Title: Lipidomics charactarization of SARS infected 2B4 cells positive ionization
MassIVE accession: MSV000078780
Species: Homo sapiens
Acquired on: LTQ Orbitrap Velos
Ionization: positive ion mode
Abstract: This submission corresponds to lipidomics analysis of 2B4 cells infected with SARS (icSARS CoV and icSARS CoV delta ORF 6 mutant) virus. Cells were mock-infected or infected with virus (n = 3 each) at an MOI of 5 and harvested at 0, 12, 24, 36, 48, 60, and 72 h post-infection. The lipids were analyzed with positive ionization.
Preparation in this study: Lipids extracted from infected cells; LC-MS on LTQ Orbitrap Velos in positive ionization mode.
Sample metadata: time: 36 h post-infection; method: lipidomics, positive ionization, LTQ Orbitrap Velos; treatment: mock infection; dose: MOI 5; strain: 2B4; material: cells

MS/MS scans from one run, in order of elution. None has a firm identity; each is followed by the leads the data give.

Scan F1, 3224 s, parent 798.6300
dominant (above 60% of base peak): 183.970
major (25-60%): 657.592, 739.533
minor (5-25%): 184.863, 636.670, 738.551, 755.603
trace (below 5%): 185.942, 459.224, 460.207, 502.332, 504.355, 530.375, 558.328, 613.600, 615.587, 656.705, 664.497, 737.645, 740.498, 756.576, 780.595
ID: Ion formula probably C46H89NO7P+. A better scan would help confirm this. Much of the strong signal is not assigned to this ion.

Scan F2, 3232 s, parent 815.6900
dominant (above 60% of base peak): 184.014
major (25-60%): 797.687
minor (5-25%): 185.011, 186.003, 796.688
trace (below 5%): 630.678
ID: Ion formula probably C51H92NO6+. The selected precursor is its M+1 isotope peak. Confidence 0.66.

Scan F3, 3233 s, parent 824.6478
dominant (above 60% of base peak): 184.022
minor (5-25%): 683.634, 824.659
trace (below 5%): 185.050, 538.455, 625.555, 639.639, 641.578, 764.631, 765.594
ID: Ion formula probably C48H91NO7P+. A better scan would help confirm this. Much of the strong signal is not assigned to this ion.

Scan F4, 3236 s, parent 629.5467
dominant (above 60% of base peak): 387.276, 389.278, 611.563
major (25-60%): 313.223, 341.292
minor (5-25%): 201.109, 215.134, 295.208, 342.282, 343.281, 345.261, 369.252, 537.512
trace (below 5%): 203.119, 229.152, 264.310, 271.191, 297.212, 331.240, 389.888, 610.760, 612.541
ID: Composition C41H73O4+; not identified further. A better scan would help confirm this. Much of the strong signal is not assigned to this ion.

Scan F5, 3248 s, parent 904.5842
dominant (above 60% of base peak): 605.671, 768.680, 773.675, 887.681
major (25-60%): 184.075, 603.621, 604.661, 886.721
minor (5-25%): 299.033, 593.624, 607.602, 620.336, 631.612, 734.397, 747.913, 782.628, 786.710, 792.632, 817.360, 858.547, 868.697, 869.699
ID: Fragments: 858.547 C45H81NO12P+, 620.336 C26H55NO13P+, 184.075 C12H10NO+. Ion formula probably C47H87NO13P+. Much of the strong signal is not assigned to this ion.

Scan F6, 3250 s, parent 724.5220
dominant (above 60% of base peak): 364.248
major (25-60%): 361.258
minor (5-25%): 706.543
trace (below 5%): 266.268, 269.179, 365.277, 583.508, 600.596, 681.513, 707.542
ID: Ion formula probably C41H75NO7P+. A better scan would help confirm this. Confidence 0.79.

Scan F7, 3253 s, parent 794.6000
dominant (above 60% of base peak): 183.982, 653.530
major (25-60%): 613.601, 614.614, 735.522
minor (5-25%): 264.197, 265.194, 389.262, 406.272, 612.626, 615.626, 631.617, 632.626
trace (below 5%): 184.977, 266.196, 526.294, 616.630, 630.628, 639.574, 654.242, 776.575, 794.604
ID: Composition C46H85NO7P+; not identified further. A better scan would help confirm this.

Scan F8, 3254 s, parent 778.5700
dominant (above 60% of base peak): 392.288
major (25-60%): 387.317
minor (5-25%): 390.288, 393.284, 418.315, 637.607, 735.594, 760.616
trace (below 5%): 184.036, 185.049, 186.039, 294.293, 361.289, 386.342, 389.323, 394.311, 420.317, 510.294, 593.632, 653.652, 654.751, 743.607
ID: Ion formula probably C45H81NO7P+. Much of the strong signal is not assigned to this ion.

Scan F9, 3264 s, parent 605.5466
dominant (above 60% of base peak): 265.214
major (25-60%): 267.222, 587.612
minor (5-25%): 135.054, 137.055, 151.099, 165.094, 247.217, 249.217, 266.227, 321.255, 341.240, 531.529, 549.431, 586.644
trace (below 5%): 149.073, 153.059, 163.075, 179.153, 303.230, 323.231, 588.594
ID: Ion formula probably C39H73O4+. A better scan would help confirm this.

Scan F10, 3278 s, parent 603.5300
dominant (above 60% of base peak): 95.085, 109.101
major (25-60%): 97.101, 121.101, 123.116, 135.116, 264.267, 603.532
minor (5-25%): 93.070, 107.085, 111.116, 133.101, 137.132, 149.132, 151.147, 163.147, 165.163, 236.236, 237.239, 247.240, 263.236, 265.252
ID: Fragments: 135.116 C10H15+, 121.101 C9H13+, 109.101 C8H13+, 95.085 C7H11+. Ion C39H71O4+, likely [M+H-H2O]+ of C39H72O5; structure open. Likely class: Glycerolipids. Confidence 0.87.

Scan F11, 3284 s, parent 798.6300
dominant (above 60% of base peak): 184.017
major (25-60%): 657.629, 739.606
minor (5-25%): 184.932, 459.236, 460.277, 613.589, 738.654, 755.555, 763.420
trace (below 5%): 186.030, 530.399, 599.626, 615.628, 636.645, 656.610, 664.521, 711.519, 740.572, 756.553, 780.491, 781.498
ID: Ion formula probably C44H90NNaO7P+. This ion alone may not settle the call.

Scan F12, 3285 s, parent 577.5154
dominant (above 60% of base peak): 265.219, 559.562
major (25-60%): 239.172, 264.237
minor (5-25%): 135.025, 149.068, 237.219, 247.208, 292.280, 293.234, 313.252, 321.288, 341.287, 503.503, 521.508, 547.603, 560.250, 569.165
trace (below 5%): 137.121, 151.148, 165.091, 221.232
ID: Fragments: 313.252 C22H33O+, 165.091 C10H13O2+, 151.148 C11H19+. Ion formula probably C37H69O4+.

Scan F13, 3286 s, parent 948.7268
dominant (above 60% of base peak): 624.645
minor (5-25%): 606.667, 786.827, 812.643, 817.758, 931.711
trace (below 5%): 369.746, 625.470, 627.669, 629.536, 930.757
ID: Ion formula probably C52H102NO13+. A better scan would help confirm this.

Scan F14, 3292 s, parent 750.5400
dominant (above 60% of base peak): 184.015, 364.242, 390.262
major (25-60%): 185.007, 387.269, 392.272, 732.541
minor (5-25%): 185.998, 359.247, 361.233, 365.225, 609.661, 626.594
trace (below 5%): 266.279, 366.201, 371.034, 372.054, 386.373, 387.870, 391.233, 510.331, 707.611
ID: Ion formula probably C43H77NO7P+. A better scan would help confirm this.

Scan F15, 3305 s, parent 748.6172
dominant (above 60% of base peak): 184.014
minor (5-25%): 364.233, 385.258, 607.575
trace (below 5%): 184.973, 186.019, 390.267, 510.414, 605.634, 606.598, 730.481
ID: Ion formula probably C42H87NO7P+. A better scan would help confirm this.
